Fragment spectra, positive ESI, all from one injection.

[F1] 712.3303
60.0449 (rel. 5.29)(C2H6NO+) 70.0655 (rel. 10.13)(C4H8N+) 72.0811 (rel. 1.82) 86.0601 (rel. 2.73)
86.0966 (rel. 4.56)(C5H12N+) 115.0865 (rel. 2.01) 120.0811 (rel. 2.24) 127.0871 (rel. 1.14)
129.1028 (rel. 1.71) 136.0762 (rel. 100.00)(C8H10NO+) 136.9761 (rel. 1.30) 137.0796 (rel. 3.56)
143.0812 (rel. 1.14) 155.0816 (rel. 2.20) 171.0766 (rel. 3.19) 173.0928 (rel. 2.22)
177.1026 (rel. 3.28) 181.0975 (rel. 3.55) 188.1030 (rel. 1.20) 193.0968 (rel. 7.76)(C10H13N2O2+)
197.1284 (rel. 1.90) 205.0976 (rel. 4.68)(C11H13N2O2+) 221.0928 (rel. 3.65) 223.1081 (rel. 10.17)(C11H15N2O3+)
225.1241 (rel. 2.81) 238.1187 (rel. 1.23) 251.1027 (rel. 3.53) 273.0883 (rel. 1.34)
294.1445 (rel. 1.71) 308.1233 (rel. 2.41) 312.1553 (rel. 5.02)(C14H22N3O5+) 322.2628 (rel. 1.15)
429.2132 (rel. 3.63) 447.2282 (rel. 1.53) 552.5231 (rel. 1.25) 562.3961 (rel. 1.37)
Annotation: Likely formula C34H45N7O10 ([M+H]+, ion C34H46N7O10+). Estimated probability 0.84. It comes off at 2.8 min.
Chance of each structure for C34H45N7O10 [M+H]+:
- CC(C)CC(NC(=O)C1CCC(=O)N1)C(=O)NC(CO)C(=O)NC(Cc1ccc(O)cc1)C(=O)NCC(=O)NC(Cc1ccc(O)cc1)C(N)=O (in silico): 11%
- CCC(C)C(NC(=O)C1CCC(=O)N1)C(=O)NC(CO)C(=O)NC(Cc1ccc(O)cc1)C(=O)NCC(=O)NC(Cc1ccc(O)cc1)C(N)=O (in silico): 3%
- other: 86%

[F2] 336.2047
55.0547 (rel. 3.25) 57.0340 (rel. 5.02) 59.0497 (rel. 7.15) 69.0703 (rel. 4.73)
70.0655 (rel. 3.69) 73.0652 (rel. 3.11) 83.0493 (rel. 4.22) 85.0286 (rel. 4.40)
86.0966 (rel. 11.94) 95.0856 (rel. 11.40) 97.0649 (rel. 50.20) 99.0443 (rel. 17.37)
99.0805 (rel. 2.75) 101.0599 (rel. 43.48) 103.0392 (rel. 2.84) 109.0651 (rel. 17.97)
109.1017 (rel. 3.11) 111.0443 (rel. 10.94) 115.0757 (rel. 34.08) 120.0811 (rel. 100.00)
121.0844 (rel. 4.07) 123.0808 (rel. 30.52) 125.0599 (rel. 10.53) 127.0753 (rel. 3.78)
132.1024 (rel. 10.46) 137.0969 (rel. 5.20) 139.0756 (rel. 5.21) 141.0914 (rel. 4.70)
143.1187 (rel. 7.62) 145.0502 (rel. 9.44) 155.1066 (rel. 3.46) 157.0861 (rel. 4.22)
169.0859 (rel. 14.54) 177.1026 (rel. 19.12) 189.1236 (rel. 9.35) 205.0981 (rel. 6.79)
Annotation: Small ions: 132.1024 C6H14NO2+, 125.0599 C7H9O2+, 123.0808 C8H11O+, 120.0811 C8H10N+, 115.0757 C6H11O2+, 111.0443 C6H7O2+, 109.0651 C7H9O+, 101.0599 C5H9O2+, 99.0443 C5H7O2+, 97.0649 C6H9O+, 95.0856 C7H11+, 86.0966 C5H12N+, 59.0497 C3H7O+, 57.0340 C3H5O+. Often a marker: 120.0811 (phenylalanine immonium); isomers are possible. It comes off at 2.8 min.

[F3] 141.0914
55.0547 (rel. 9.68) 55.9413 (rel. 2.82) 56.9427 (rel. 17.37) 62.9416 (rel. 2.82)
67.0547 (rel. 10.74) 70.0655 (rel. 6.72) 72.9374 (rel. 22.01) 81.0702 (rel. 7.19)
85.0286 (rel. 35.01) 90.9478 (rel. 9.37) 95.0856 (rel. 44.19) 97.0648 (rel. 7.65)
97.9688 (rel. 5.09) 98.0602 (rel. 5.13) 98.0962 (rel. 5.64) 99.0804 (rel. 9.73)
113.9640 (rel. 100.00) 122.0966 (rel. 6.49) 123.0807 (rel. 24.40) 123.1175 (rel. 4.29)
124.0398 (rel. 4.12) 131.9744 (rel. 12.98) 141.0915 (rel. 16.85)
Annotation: Likely formula C8H12O2 ([M+H]+, ion C8H13O2+). It comes off at 2.8 min.

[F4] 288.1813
55.0548 (rel. 5.41)(C4H7+) 70.0654 (rel. 7.18) 95.0859 (rel. 10.89)(C7H11+ loss of C7H15NO5) 97.0650 (rel. 23.44)(C6H9O+ loss of C8H17NO4)
98.0600 (rel. 5.98) 101.0599 (rel. 28.88)(C5H9O2+ loss of C9H17NO3) 109.0645 (rel. 21.00)(C7H9O+ loss of C7H17NO4) 111.0444 (rel. 10.59)(C6H7O2+ loss of C8H19NO3)
111.0809 (rel. 5.49)(C7H11O+ loss of C7H15NO4) 113.0601 (rel. 16.05)(C6H9O2+ loss of C8H17NO3) 115.0757 (rel. 6.00)(C6H11O2+ loss of C8H15NO3) 120.0810 (rel. 8.28)
121.1013 (rel. 9.50)(C9H13+ loss of C5H13NO5) 123.0804 (rel. 24.46)(C8H11O+ loss of C6H15NO4) 123.1172 (rel. 6.10)(C9H15+ loss of C5H11NO5) 125.0595 (rel. 5.20)(C7H9O2+ loss of C7H17NO3)
126.0556 (rel. 5.66) 127.0758 (rel. 34.03)(C7H11O2+ loss of C7H15NO3) 129.0560 (rel. 5.46) 139.0755 (rel. 5.23)(C8H11O2+ loss of C6H15NO3)
139.1122 (rel. 14.56)(C9H15O+ loss of C5H11NO4) 141.0918 (rel. 5.16)(C8H13O2+ loss of C6H13NO3) 149.0967 (rel. 6.06)(C10H13O+ loss of C4H13NO4) 153.0914 (rel. 6.81)(C9H13O2+ loss of C5H13NO3)
155.0708 (rel. 7.34)(C8H11O3+ loss of C6H15NO2) 163.1120 (rel. 6.65)(C11H15O+ loss of C3H11NO4) 167.1070 (rel. 18.30)(C10H15O2+ loss of C4H11NO3) 169.0862 (rel. 100.00)(C9H13O3+ loss of C5H13NO2)
183.1521 (rel. 4.83) 185.1178 (rel. 6.40)(C10H17O3+ loss of C4H9NO2) 197.0806 (rel. 4.71) 209.1174 (rel. 11.12)(C12H17O3+ loss of C2H9NO2)
227.1272 (rel. 19.29) 237.1128 (rel. 14.28) 237.1478 (rel. 6.15) 255.1228 (rel. 8.56)
Annotation: Likely formula C14H22O5 ([M+NH4]+, ion C14H26NO5+). Estimated probability 0.75. It comes off at 2.8 min.

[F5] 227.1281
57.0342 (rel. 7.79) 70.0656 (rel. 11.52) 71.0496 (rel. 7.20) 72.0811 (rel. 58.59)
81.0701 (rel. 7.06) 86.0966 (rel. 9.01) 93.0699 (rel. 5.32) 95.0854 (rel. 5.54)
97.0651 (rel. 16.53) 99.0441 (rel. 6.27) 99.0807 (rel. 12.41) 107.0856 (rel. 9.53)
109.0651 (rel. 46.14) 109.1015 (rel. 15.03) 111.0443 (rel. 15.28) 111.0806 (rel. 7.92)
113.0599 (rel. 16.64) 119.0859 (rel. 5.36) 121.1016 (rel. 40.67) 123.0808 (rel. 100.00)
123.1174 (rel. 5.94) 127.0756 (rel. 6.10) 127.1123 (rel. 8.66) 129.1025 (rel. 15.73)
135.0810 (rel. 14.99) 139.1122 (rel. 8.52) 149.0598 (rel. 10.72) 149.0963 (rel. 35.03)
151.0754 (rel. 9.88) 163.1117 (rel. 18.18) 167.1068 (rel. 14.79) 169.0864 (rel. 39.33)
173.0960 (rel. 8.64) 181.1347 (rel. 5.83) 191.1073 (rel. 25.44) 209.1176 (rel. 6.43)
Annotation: Mass differences fit 2 H2O to 191.1073, C2H4O2 to 167.1068, CH2O2 + H2O to 163.1117. Small ions: 169.0864 C9H13O3+, 163.1117 C11H15O+, 149.0963 C10H13O+, 139.1122 C9H15O+, 135.0810 C9H11O+, 127.1123 C8H15O+, 127.0756 C7H11O2+, 123.1174 C9H15+, 123.0808 C8H11O+, 121.1016 C9H13+, 119.0859 C9H11+, 113.0599 C6H9O2+, 111.0806 C7H11O+, 111.0443 C6H7O2+, 109.1015 C8H13+, 109.0651 C7H9O+, 107.0856 C8H11+, 99.0807 C6H11O+, 99.0441 C5H7O2+, 97.0651 C6H9O+, 95.0854 C7H11+, 93.0699 C7H9+, 86.0966 C5H12N+, 81.0701 C6H9+, 72.0811 C4H10N+, 71.0496 C4H7O+, 70.0656 C4H8N+. It comes off at 2.9 min.

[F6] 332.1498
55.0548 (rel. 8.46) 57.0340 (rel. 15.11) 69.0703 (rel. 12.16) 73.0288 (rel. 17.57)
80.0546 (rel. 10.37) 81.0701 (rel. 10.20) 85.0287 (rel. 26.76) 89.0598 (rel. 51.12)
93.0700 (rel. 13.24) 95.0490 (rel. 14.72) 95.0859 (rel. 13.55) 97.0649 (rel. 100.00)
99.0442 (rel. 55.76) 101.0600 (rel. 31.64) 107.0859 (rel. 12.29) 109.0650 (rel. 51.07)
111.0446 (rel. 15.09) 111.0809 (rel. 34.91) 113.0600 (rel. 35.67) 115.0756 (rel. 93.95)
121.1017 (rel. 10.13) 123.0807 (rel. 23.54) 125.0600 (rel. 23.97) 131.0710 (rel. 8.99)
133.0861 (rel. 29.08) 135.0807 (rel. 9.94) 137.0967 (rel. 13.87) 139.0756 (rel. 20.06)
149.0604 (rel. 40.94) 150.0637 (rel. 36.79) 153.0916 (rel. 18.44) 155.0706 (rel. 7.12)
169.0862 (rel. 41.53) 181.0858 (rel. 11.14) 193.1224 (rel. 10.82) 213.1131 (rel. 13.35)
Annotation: Ranked ion formulas (unconfirmed): C18H22NO5+ 0.88. The first would be C18H21NO5 as [M+H]+. Under C18H22NO5+: peaks explained: 213.1131 C11H17O4+, 193.1224 C12H17O2+, 181.0858 C10H13O3+, 169.0862 C9H13O3+, 155.0706 C8H11O3+, 153.0916 C9H13O2+, 149.0604 C9H9O2+, 139.0756 C8H11O2+, 137.0967 C9H13O+, 135.0807 C9H11O+, 131.0710 C6H11O3+, 125.0600 C7H9O2+, 123.0807 C8H11O+, 121.1017 C9H13+, 115.0756 C6H11O2+, 113.0600 C6H9O2+, 111.0809 C7H11O+, 111.0446 C6H7O2+, 109.0650 C7H9O+, 107.0859 C8H11+, 101.0600 C5H9O2+, 99.0442 C5H7O2+, 97.0649 C6H9O+, 95.0859 C7H11+, 95.0490 C6H7O+, 93.0700 C7H9+, 85.0287 C4H5O2+, 81.0701 C6H9+, 73.0288 C3H5O2+, 69.0703 C5H9+, 57.0340 C3H5O+, 55.0548 C4H7+. It comes off at 2.9 min.

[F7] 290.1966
57.0341 (rel. 5.08)(C3H5O+) 71.0495 (rel. 4.87)(C4H7O+) 81.0702 (rel. 5.21)(C6H9+) 83.0492 (rel. 5.42)(C5H7O+)
85.0648 (rel. 5.92)(C5H9O+) 86.0969 (rel. 8.33) 95.0858 (rel. 13.93)(C7H11+ loss of C7H17NO5) 97.0649 (rel. 23.38)(C6H9O+ loss of C8H19NO4)
99.0442 (rel. 11.47)(C5H7O2+ loss of C9H21NO3) 99.0807 (rel. 5.86)(C6H11O+ loss of C8H17NO4) 101.0599 (rel. 32.50)(C5H9O2+ loss of C9H19NO3) 109.0651 (rel. 19.04)(C7H9O+ loss of C7H19NO4)
111.0442 (rel. 15.89)(C6H7O2+ loss of C8H21NO3) 111.0806 (rel. 7.70)(C7H11O+ loss of C7H17NO4) 113.0601 (rel. 15.61)(C6H9O2+ loss of C8H19NO3) 115.0759 (rel. 5.36)(C6H11O2+ loss of C8H17NO3)
116.1074 (rel. 4.74) 120.0810 (rel. 6.25) 121.1019 (rel. 6.33)(C9H13+ loss of C5H15NO5) 123.0805 (rel. 21.34)(C8H11O+ loss of C6H17NO4)
125.0595 (rel. 5.06)(C7H9O2+ loss of C7H19NO3) 125.0967 (rel. 5.98)(C8H13O+ loss of C6H15NO4) 127.0757 (rel. 33.28)(C7H11O2+ loss of C7H17NO3) 139.1125 (rel. 11.06)(C9H15O+ loss of C5H13NO4)
155.0718 (rel. 5.12) 157.1236 (rel. 5.70)(C9H17O2+ loss of C5H11NO3) 167.1071 (rel. 14.10) 169.0862 (rel. 100.00)
181.1222 (rel. 4.90)(C11H17O2+ loss of C3H11NO3) 185.1178 (rel. 9.84)(C10H17O3+ loss of C4H11NO2) 191.1065 (rel. 7.14)(C12H15O2+ loss of C2H13NO3) 195.1017 (rel. 6.61)(C11H15O3+ loss of C3H13NO2)
209.1180 (rel. 7.76)(C12H17O3+ loss of C2H11NO2) 227.1289 (rel. 20.41)(C12H19O4+ loss of C2H9NO) 237.1125 (rel. 12.85) 255.1241 (rel. 6.14)
Annotation: Likely formula C14H24O5 ([M+NH4]+, ion C14H28NO5+). Estimated probability 0.88. It comes off at 3.0 min.

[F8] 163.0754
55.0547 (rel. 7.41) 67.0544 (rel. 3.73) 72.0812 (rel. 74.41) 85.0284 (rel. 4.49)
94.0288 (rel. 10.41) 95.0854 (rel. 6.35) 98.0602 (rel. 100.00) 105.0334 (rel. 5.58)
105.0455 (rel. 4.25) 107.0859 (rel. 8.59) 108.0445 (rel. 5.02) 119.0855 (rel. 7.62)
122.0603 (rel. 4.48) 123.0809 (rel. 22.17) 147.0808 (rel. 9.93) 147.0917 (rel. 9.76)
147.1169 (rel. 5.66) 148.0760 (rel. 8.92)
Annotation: The ion is C10H11O2+. This scan alone may not settle the call. Much of the strong signal is not assigned to this ion. It comes off at 3.0 min.

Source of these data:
Sample origin: Homo sapiens
Acquired on: Q Exactive
Material: tooth crown (enamel and dentin)
Treatment: hydrogen peroxide bleaching
Method: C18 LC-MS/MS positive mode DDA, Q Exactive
Data set: phase 3 300 human teeth samples
MassIVE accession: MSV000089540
